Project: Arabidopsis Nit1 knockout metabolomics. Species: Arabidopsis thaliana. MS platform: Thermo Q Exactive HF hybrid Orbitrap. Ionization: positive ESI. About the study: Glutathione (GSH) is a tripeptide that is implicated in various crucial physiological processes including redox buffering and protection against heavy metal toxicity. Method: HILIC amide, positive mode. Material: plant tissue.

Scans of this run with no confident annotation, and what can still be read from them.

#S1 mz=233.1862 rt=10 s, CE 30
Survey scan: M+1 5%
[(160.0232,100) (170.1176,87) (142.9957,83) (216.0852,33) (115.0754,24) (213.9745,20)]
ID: Best ion formula, uncertain: C11H25N2O3+. Some main peaks are unassigned, so the spectrum may be mixed.

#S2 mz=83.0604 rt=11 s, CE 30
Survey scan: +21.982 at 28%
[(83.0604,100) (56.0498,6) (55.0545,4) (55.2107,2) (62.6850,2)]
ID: Ion C4H7N2+, likely [M+H]+ of C4H6N2; structure open.

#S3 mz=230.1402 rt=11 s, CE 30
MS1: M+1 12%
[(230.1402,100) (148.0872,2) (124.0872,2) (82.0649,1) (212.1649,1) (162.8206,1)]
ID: Best ion formula, uncertain: C12H16N5+. Confidence 0.62.
Assigned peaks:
  230.1402 = C12H16N5+ precursor
  148.0872 = C8H10N3+ (C4H6N2 lost)
  124.0872 = C6H10N3+ (C6H6N2 lost)
  82.0649 = C5H8N+ (C7H8N4 lost)

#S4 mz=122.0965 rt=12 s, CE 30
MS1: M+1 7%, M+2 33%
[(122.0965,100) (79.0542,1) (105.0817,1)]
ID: The ion is C8H12N+. A better scan would help confirm this. Confidence 0.98.
Assigned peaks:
  122.0965 = C8H12N+ precursor
  79.0542 = C6H7+ (C2H5N lost)

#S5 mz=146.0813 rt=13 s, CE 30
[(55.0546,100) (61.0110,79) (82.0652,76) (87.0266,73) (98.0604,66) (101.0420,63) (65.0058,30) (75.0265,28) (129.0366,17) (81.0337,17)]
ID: [M+H]+ of C6H11NO3; a weak lead is N-Isobutyrylglycine, CC(C)C(=O)NCC(=O)O or something close to it. The spectrum may be mixed.

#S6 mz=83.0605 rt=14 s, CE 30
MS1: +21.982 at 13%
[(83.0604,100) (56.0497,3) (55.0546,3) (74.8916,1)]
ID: Ion C4H7N2+, likely [M+H]+ of C4H6N2; structure open.

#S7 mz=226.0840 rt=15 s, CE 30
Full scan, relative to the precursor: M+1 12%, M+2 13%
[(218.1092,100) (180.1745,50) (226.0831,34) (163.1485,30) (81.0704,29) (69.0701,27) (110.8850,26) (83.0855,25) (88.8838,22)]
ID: The ion is C9H17KNO3+. This ion alone may not settle the call.

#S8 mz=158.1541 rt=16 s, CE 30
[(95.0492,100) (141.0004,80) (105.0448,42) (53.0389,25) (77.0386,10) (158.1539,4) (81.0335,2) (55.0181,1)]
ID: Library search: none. No confident formula. The spectrum may be mixed.

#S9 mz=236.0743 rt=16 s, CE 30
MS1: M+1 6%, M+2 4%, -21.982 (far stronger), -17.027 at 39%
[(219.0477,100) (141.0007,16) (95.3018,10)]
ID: Best structure, with high confidence: Diphenylsulfone, O=S(=O)(c1ccccc1)c1ccccc1 (C12H10O2S, [M+NH4]+). Class: Benzene and substituted derivatives. Confidence 0.95.
Assigned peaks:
  219.0477 = C12H11O2S+ (NH3 lost)
  141.0007 = C6H5O2S+ from *S(=O)(=O)c1ccccc1
Ranked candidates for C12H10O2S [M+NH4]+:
  Diphenylsulfone, O=S(=O)(c1ccccc1)c1ccccc1: 95%
  other: 5%

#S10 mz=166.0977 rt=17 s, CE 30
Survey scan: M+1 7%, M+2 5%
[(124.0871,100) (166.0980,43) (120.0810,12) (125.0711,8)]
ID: Ion C8H12N3O+, likely [M+H]+ of C8H11N3O; structure open. Confidence 0.86.
Assigned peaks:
  166.0980 = C8H12N3O+ precursor
  125.0711 = C6H9N2O+ (C2H3N lost)
  124.0871 = C6H10N3+ (C2H2O lost)

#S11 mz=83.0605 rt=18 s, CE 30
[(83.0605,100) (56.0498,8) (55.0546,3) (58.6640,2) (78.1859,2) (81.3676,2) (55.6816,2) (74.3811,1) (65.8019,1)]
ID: Ion C4H7N2+, likely [M+H]+ of C4H6N2; structure open.

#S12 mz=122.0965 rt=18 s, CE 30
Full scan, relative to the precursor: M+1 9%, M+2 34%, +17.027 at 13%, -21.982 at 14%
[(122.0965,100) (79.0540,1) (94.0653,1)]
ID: Ion C8H12N+, likely [M+H]+ of C8H11N; structure open. A better scan would help confirm this. Confidence 0.79.
Assigned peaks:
  122.0965 = C8H12N+ precursor
  94.0653 = C6H8N+ (C2H4 lost)
  79.0540 = C6H7+ (C2H5N lost)
Ranked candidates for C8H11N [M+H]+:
  5-Ethyl-2-methylpyridine, CCc1ccc(C)nc1: 32%
  2,5-Xylidine, Cc1ccc(C)c(N)c1: 7%
  2,4,6-Trimethylpyridine, Cc1cc(C)nc(C)c1: 4%
  other: 57%

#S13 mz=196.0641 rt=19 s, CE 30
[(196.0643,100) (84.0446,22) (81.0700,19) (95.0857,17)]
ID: [M+H]+ of C6H13NO4S, probably MES, O=S(=O)(O)CCN1CCOCC1. A better scan would help confirm this. Confidence 0.88. The spectrum may be mixed.
Assigned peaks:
  196.0643 = C6H14NO4S+ precursor
  84.0446 = C4H6NO+ (C2H8O3S lost)
  81.0700 = C6H9+ (H5NO4S lost)
Ranked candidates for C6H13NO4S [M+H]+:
  MES, O=S(=O)(O)CCN1CCOCC1: 88%
  other: 12%

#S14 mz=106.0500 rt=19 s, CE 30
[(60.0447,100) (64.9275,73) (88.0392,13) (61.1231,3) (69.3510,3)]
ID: Ion C3H8NO3+, likely [M+H]+ of C3H7NO3; structure open. Class: Carboxylic acids and derivatives. Confidence 0.97.
Assigned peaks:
  88.0392 = C3H6NO2+ (H2O lost)
  60.0447 = C2H6NO+ (CH2O2 lost)
Ranked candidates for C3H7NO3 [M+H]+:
  SERINE, NC(CO)C(=O)O: 41%
  other: 59%

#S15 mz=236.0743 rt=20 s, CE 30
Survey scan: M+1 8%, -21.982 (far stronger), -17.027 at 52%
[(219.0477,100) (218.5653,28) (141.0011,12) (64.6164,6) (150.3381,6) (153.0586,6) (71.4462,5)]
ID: The ion is C12H14NO2S+. Confidence 0.92.
Assigned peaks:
  219.0477 = C12H11O2S+ (NH3 lost)
  141.0011 = C6H5O2S+ (C6H9N lost)

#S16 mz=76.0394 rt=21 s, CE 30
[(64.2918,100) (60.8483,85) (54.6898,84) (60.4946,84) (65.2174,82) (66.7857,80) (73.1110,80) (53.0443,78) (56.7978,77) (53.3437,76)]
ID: Best ion formula, uncertain: C2H6NO2+. Some main peaks are unassigned, so the spectrum may be mixed.

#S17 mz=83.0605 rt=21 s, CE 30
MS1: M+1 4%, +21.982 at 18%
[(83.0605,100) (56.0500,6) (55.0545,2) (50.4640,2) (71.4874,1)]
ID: Ion C4H7N2+, likely [M+H]+ of C4H6N2; structure open. Confidence 0.93.
Assigned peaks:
  83.0605 = C4H7N2+ precursor
  56.0500 = C3H6N+ (HCN lost)
Ranked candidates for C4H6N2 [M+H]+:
  Fomepizole, Cc1cn[nH]c1: 9%
  4-methylimidazole, Cc1cnc[nH]1: 5%
  N-methylpyrazole, Cn1cccn1: 4%
  5-methyl-1H-pyrazole, Cc1ccn[nH]1: 3%
  1-Methylimidazole, Cn1ccnc1: 3%
  other: 76%

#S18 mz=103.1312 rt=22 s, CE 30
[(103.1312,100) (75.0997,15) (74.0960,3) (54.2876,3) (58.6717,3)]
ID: The ion is C6H16N+. The selected precursor is its M+1 isotope peak.

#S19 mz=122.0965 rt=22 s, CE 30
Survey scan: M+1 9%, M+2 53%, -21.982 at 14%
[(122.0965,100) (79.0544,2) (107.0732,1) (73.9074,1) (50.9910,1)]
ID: Ion C8H12N+, likely [M+H]+ of C8H11N; structure open. Confidence 0.85.
Assigned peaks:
  122.0965 = C8H12N+ precursor
  107.0732 = C7H9N+•
  79.0544 = C6H7+ (C2H5N lost)
Ranked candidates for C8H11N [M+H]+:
  2,4-Dimethylaniline, Cc1ccc(N)c(C)c1: 41%
  2,5-Xylidine, Cc1ccc(C)c(N)c1: 16%
  2,4,6-Trimethylpyridine, Cc1cc(C)nc(C)c1: 9%
  other: 34%

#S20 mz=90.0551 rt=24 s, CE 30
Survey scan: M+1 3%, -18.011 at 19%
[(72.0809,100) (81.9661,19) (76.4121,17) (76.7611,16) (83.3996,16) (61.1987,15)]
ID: The ion is C3H8NO2+. A better scan would help confirm this. Some main peaks are unassigned, so the spectrum may be mixed.

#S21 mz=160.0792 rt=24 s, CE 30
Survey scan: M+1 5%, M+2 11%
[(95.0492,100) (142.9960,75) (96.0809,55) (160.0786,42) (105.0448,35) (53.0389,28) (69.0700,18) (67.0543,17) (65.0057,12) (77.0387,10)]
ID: [M+H]+ of C7H13NOS; a weak lead is 6-methylsulfinylhexanenitrile, C[S+]([O-])CCCCCC#N or something close to it. Confidence 0.51.
Assigned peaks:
  160.0786 = C7H14NOS+ precursor
  96.0809 = C6H10N+ (CH4OS lost)
  95.0492 = C6H7O+ (CH7NS lost)
  77.0387 = C6H5+ (CH9NOS lost)
  69.0700 = C5H9+ (C2H5NOS lost)
  67.0543 = C5H7+ (C2H7NOS lost)
  65.0057 = CH5OS+ (C6H9N lost)
  53.0389 = C4H5+ (C3H9NOS lost)
Ranked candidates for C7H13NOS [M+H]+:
  6-methylsulfinylhexanenitrile, C[S+]([O-])CCCCCC#N: 37%
  6-(methylthio)hexanenitrile oxide, CSCCCCCC#[N+][O-]: 7%
  other: 56%

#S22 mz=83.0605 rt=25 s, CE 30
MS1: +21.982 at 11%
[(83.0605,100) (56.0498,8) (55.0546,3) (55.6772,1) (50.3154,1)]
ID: Ion C4H7N2+, likely [M+H]+ of C4H6N2; structure open. Confidence 0.93.
Assigned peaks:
  83.0605 = C4H7N2+ precursor
  56.0498 = C3H6N+ (HCN lost)
Ranked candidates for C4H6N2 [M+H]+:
  Fomepizole, Cc1cn[nH]c1: 9%
  4-methylimidazole, Cc1cnc[nH]1: 5%
  N-methylpyrazole, Cn1cccn1: 4%
  5-methyl-1H-pyrazole, Cc1ccn[nH]1: 3%
  1-Methylimidazole, Cn1ccnc1: 3%
  other: 76%

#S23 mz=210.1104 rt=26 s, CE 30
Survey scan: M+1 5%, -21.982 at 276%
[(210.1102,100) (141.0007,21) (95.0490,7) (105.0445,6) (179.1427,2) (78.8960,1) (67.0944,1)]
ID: Best ion formula, uncertain: C9H17NNaO3+. This ion alone may not settle the call.

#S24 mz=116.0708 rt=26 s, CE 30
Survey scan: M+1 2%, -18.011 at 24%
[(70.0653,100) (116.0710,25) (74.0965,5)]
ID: [M+H]+ of C5H9NO2; probably Proline, O=C(O)C1CCCN1 or a near isomer. Class: Carboxylic acids and derivatives. Confidence 0.79.
Assigned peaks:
  116.0710 = C5H10NO2+ precursor
  70.0653 = C4H8N+ (CH2O2 lost)
Ranked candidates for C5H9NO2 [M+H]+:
  Proline, O=C(O)C1CCCN1: 43%
  2-(prop-1-enylamino)acetic acid, CC=CNCC(=O)O: 3%
  other: 54%

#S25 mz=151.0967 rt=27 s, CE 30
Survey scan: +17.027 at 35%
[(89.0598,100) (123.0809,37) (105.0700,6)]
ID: [M+H]+ of C6H14O4; best candidate, uncertain: Triethylene glycol, OCCOCCOCCO. Class: Organooxygen compounds. Confidence 0.67.
Assigned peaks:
  89.0598 = C4H9O2+ (C2H6O2 lost)
Ranked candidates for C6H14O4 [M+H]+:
  Triethylene glycol, OCCOCCOCCO: 67%
  other: 33%

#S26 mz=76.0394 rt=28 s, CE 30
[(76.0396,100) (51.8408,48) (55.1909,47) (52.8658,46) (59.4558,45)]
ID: Best ion formula, uncertain: C2H6NO2+. A better scan would help confirm this. Some main peaks are unassigned, so the spectrum may be mixed.

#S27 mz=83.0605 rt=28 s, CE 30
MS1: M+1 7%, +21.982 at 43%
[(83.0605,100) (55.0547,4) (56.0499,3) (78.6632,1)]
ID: Ion C4H7N2+, likely [M+H]+ of C4H6N2; structure open.

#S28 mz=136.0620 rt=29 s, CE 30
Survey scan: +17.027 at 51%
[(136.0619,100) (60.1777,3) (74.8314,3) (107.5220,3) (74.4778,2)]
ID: The ion is C5H6N5+. A better scan would help confirm this.

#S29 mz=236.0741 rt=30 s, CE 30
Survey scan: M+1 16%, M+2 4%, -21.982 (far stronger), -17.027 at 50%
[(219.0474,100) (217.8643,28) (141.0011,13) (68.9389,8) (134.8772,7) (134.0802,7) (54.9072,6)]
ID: The ion is C12H14NO2S+. A better scan would help confirm this. Confidence 0.98.
Assigned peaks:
  219.0474 = C12H11O2S+ (NH3 lost)
  141.0011 = C6H5O2S+ (C6H9N lost)

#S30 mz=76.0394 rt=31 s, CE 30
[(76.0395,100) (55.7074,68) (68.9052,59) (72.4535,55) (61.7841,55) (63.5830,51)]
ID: Best ion formula, uncertain: C2H6NO2+. A better scan would help confirm this. Some main peaks are unassigned, so the spectrum may be mixed.

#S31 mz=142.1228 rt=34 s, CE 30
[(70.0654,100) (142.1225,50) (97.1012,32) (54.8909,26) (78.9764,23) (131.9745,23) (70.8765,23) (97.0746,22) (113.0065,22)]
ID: The ion is C8H16NO+. The spectrum may be mixed.

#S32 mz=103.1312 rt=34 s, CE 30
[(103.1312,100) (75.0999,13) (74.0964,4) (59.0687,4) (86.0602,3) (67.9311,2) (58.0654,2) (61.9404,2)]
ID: The ion is C6H16N+. The selected precursor is its M+1 isotope peak.

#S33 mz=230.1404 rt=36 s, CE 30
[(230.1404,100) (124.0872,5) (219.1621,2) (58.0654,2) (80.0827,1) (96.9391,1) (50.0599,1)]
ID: Best ion formula, uncertain: C12H16N5+. A better scan would help confirm this. Confidence 0.78.
Assigned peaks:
  230.1404 = C12H16N5+ precursor
  124.0872 = C6H10N3+ (C6H6N2 lost)
  58.0654 = C3H8N+ (C9H8N4 lost)

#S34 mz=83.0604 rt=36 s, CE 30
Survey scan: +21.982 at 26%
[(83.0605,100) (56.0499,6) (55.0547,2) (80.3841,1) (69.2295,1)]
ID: Ion C4H7N2+, likely [M+H]+ of C4H6N2; structure open. Confidence 0.93.
Assigned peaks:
  83.0605 = C4H7N2+ precursor
  56.0499 = C3H6N+ (HCN lost)
Ranked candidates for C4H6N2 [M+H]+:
  Fomepizole, Cc1cn[nH]c1: 9%
  4-methylimidazole, Cc1cnc[nH]1: 5%
  N-methylpyrazole, Cn1cccn1: 4%
  5-methyl-1H-pyrazole, Cc1ccn[nH]1: 3%
  1-Methylimidazole, Cn1ccnc1: 3%
  other: 76%
